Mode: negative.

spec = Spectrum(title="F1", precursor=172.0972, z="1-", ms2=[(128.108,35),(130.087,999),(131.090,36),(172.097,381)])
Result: Tentatively N-acetyl-l-leucine, CC(=O)NC(CC(C)C)C(=O)O or a related isomer (C8H15NO3, [M-H]-). Class: Carboxylic acids and derivatives. Confidence 0.52. Retention time: 165 s. Collision energy 30.
Candidates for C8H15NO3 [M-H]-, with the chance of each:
- N-acetyl-l-leucine, CC(=O)NC(CC(C)C)C(=O)O: 0.52
- N-Acetyl-allo-isoleucine, CCC(C)C(NC(C)=O)C(=O)O: 0.19
- other: 0.29
Peaks:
- m/z 130.087 C6H12NO2- loss of C2H2O
- m/z 172.097 C8H14NO3- (precursor)

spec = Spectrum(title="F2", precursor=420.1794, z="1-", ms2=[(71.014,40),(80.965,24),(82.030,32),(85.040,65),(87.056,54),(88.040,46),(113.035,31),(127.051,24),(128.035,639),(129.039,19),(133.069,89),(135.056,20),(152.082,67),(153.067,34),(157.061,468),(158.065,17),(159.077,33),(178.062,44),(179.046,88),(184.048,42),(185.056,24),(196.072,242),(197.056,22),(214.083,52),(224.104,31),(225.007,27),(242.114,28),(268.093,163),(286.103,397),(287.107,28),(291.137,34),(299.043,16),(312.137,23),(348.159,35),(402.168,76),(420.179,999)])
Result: C17H30N3O7S-; most likely C17H31N3O7S as [M-H]-. No structure assigned. Confidence 0.85. Retention time: 164 s. Collision energy 30.
Peaks:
- m/z 71.014 C3H3O2-
- m/z 82.030 C4H4NO-
- m/z 85.040 C3H5N2O-
- m/z 87.056 C3H7N2O-
- m/z 88.040 C3H6NO2-
- m/z 113.035 C4H5N2O2-
- m/z 128.035 C5H6NO3-
- m/z 133.069 C6H13OS-
- m/z 152.082 C7H10N3O-
- m/z 153.067 C7H9N2O2-
- m/z 157.061 C6H9N2O3-
- m/z 159.077 C6H11N2O3-
- m/z 178.062 C8H8N3O2-
- m/z 179.046 C8H7N2O3-
- m/z 196.072 C8H10N3O3-
- m/z 214.083 C8H12N3O4-
- m/z 224.104 C10H14N3O3- loss of C7H16O4S
- m/z 225.007 C6H9O7S- loss of C11H21N3
- m/z 242.114 C10H16N3O4- loss of C7H14O3S
- m/z 268.093 C11H14N3O5- loss of C6H16O2S
- m/z 286.103 C11H16N3O6- loss of C6H14OS
- m/z 291.137 C12H23N2O4S- loss of C5H7NO3
- m/z 348.159 C14H26N3O5S- loss of C3H4O2
- m/z 402.168 C17H28N3O6S- loss of H2O
- m/z 420.179 C17H30N3O7S- (precursor)

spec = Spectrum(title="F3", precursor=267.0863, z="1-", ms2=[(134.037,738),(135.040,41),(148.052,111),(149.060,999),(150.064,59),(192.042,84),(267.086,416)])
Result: [M-H]- of C13H16O6; best candidate, uncertain: COc1cc(C=CC(=O)O)ccc1OCC(O)CO. Confidence 0.68. Retention time: 164 s. Collision energy 30.
Candidates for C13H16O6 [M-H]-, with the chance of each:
- COc1cc(C=CC(=O)O)ccc1OCC(O)CO: 0.68
- 1-feruloyl-glycerol, COc1cc(C=CC(=O)OCC(O)CO)ccc1O: 0.03
- other: 0.29
Peaks:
- m/z 134.037 C8H6O2-•
- m/z 148.052 C9H8O2-•
- m/z 149.060 C9H9O2- loss of C4H6O4
- m/z 267.086 C13H15O6- (precursor)

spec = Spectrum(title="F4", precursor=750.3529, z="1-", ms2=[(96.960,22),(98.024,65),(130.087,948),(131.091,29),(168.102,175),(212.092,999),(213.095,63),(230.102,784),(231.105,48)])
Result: Low-mass fragments fit 130.087 C6H12NO2-, 98.024 C4H4NO2-. Retention time: 162 s. Collision energy 30.

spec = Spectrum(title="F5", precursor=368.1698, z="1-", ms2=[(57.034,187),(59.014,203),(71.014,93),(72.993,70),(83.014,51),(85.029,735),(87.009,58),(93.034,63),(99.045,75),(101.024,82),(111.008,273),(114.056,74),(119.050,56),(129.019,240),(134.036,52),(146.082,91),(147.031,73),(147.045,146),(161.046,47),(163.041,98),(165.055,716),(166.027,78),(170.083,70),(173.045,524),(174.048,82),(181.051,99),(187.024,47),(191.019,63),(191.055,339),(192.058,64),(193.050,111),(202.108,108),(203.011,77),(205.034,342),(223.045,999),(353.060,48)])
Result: Low-mass fragments fit 173.045 C7H9O5-, 129.019 C5H5O4-, 114.056 C5H8NO2-, 111.008 C5H3O3-, 101.024 C4H5O3-, 99.045 C5H7O2-, 93.034 C6H5O-, 87.009 C3H3O3-, 85.029 C4H5O2-, 83.014 C4H3O2-, 72.993 C2HO3-, 71.014 C3H3O2-, 59.014 C2H3O2-, 57.034 C3H5O-. Retention time: 171 s. Collision energy 30.

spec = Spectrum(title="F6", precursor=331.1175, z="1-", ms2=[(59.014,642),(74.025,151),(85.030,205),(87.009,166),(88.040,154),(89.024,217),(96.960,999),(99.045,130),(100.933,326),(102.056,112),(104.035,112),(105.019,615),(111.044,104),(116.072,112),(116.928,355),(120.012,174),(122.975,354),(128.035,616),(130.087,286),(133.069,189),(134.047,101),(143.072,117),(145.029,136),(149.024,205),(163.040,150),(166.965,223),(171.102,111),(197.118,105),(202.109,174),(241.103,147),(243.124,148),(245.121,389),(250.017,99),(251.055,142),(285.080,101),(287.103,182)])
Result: Ion formula C18H19O6-; adduct and structure open. Another ion of the same compound would help confirm this. Retention time: 168 s. Collision energy 30.

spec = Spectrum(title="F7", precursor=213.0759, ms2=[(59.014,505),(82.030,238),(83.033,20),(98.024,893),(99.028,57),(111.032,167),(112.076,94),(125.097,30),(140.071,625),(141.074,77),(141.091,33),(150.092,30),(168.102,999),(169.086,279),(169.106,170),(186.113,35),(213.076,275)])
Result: Best ion formula, uncertain: C10H13O5-. Some main peaks are unassigned, so the spectrum may be mixed. Retention time: 165 s. Collision energy 30.

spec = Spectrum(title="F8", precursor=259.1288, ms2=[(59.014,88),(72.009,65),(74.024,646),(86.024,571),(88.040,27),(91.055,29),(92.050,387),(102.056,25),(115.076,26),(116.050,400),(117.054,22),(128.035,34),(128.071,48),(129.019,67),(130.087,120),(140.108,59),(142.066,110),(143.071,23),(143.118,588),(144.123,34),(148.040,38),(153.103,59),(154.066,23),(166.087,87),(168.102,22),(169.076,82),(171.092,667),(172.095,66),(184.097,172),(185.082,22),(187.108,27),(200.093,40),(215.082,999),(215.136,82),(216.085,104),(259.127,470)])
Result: C11H19N2O5-; most likely C11H20N2O5 as [M-H]-. No structure assigned. Confidence 0.98. The spectrum may be mixed. Retention time: 161 s. Collision energy 30.
Peaks:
- m/z 59.014 C2H3O2-
- m/z 72.009 C2H2NO2- loss of C9H17NO3
- m/z 74.024 C2H4NO2- loss of C9H15NO3
- m/z 86.024 C3H4NO2- loss of C8H15NO3
- m/z 92.050 C6H6N- loss of C5H13NO5
- m/z 116.050 C8H6N- loss of C3H13NO5
- m/z 128.071 C6H10NO2- loss of C5H9NO3
- m/z 129.019 C5H5O4- loss of C6H14N2O
- m/z 130.087 C6H12NO2- loss of C5H7NO3
- m/z 140.108 C8H14NO- loss of C3H5NO4
- m/z 142.066 C10H8N- loss of CH11NO5
- m/z 143.118 C7H15N2O- loss of C4H4O4
- m/z 153.103 C8H13N2O- loss of C3H6O4
- m/z 166.087 C9H12NO2- loss of C2H7NO3
- m/z 169.076 C11H9N2- loss of H10O5
- m/z 184.097 C9H14NO3- loss of C2H5NO2
- m/z 200.093 C9H14NO4- loss of C2H5NO
- m/z 259.127 C11H19N2O5- (precursor)

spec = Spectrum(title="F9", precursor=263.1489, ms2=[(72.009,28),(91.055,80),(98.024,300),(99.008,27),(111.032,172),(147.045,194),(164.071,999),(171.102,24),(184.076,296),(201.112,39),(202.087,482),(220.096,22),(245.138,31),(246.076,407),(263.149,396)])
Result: Best ion formula, uncertain: C12H23O6-. Some main peaks are unassigned, so the spectrum may be mixed. Retention time: 170 s. Collision energy 30.

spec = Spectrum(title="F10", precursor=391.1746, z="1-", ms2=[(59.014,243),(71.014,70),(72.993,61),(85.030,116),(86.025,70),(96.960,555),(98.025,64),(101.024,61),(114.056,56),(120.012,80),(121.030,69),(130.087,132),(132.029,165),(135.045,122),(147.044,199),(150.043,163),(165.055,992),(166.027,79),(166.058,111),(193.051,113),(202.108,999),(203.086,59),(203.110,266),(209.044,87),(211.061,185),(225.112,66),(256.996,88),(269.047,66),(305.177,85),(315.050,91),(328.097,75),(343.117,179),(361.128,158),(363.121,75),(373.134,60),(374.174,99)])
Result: Best ion formula, uncertain: C21H27O7-. Retention time: 169 s. Collision energy 30.

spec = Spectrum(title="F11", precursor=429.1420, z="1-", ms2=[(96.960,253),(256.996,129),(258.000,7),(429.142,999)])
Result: C16H29O11S-; most likely C16H30O11S as [M-H]-. No structure assigned. Confidence 0.78. Retention time: 163 s. Collision energy 30.
Peaks:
- m/z 96.960 HO4S-
- m/z 256.996 C6H9O9S- loss of C10H20O2
- m/z 429.142 C16H29O11S- (precursor)

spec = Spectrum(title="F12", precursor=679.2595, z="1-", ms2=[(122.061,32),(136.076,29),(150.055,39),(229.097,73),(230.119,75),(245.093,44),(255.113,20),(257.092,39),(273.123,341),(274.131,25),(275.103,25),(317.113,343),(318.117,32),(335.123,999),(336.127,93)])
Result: Tentative formulas, best first: C34H39N4O11-, score 0.11. Retention time: 167 s. Collision energy 30.

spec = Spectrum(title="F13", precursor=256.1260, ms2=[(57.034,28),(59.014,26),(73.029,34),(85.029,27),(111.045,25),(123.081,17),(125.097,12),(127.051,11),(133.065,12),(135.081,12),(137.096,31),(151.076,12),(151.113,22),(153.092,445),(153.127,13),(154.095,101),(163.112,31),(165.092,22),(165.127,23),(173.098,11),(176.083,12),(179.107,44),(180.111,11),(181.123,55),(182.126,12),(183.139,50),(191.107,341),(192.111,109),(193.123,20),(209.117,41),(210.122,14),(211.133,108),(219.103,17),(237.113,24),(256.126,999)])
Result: C13H19O5-; most likely C13H20O5 as [M-H]-. No structure assigned. What was isolated is the M+1 isotope of that ion. Confidence 0.83. Retention time: 161 s. Collision energy 30.

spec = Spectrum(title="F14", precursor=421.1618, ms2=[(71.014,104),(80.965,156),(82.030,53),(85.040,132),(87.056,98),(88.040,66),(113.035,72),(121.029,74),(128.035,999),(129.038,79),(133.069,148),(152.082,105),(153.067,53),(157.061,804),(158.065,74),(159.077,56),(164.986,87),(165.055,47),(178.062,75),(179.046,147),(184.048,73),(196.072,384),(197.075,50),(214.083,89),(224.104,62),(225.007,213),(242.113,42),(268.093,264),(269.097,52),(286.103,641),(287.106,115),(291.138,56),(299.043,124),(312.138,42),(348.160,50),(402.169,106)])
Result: Low-mass fragments fit 159.077 C6H11N2O3-, 157.061 C6H9N2O3-, 152.082 C7H10N3O-, 128.035 C5H6NO3-, 113.035 C4H5N2O2-, 88.040 C3H6NO2-, 87.056 C3H7N2O-, 85.040 C3H5N2O-, 82.030 C4H4NO-, 71.014 C3H3O2-. Retention time: 163 s. Collision energy 30.

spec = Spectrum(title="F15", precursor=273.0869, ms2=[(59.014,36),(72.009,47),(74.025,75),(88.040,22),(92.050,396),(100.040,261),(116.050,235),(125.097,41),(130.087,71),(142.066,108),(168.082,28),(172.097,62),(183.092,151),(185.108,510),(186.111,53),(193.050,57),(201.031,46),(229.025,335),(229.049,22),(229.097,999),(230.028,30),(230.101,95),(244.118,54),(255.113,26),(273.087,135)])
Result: Tentatively CC1(C(=O)O)NC(C(=O)O)Cc2c1[nH]c1ccccc21 or a related isomer (C14H14N2O4, [M-H]-). Confidence 0.51. Retention time: 170 s. Collision energy 30.
Candidates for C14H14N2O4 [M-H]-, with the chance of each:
- CC1(C(=O)O)NC(C(=O)O)Cc2c1[nH]c1ccccc21: 0.39
- other: 0.61
Peaks:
- m/z 72.009 C2H2NO2-
- m/z 74.025 C2H4NO2- loss of C12H9NO2
- m/z 92.050 C6H6N- loss of C8H7NO4
- m/z 100.040 C4H6NO2- loss of C10H7NO2
- m/z 116.050 C8H6N- loss of C6H7NO4
- m/z 142.066 C10H8N- loss of C4H5NO4
- m/z 183.092 C12H11N2- loss of C2H2O4
- m/z 185.108 C12H13N2- loss of C2O4
- m/z 193.050 C10H9O4- loss of C4H4N2
- m/z 229.097 C13H13N2O2- loss of CO2
- m/z 273.087 C14H13N2O4- (precursor)

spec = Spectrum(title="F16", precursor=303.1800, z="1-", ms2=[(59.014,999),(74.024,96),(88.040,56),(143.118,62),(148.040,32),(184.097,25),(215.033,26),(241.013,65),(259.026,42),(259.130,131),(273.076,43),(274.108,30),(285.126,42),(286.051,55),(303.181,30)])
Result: Best ion formula, uncertain: C15H27O6-. Confidence 0.63. Retention time: 163 s. Collision energy 30.
Peaks:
- m/z 59.014 C2H3O2-
- m/z 303.181 C15H27O6- (precursor)

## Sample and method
Organism or sample type: Medicago sativa (alfalfa silage)
MS platform: Thermo Orbitrap Exploris 120
Preparation in this study: Freeze-dried silage extracted with methanol:acetonitrile:water (2:2:1) with internal standards, sonicated. Kinetex C18 UPLC, Orbitrap Exploris 120, positive and negative ESI, data-dependent MS/MS.
Study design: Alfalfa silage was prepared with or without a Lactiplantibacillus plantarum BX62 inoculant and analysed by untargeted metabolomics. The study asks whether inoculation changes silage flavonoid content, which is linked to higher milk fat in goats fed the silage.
This injection: method: negative mode; material: alfalfa silage; treatment: no inoculation (water spray control); chromatography: Reversed phase; Phenomenex Kinetex HILIC (50 x 2.1 mm, 2.6 μm)
Project: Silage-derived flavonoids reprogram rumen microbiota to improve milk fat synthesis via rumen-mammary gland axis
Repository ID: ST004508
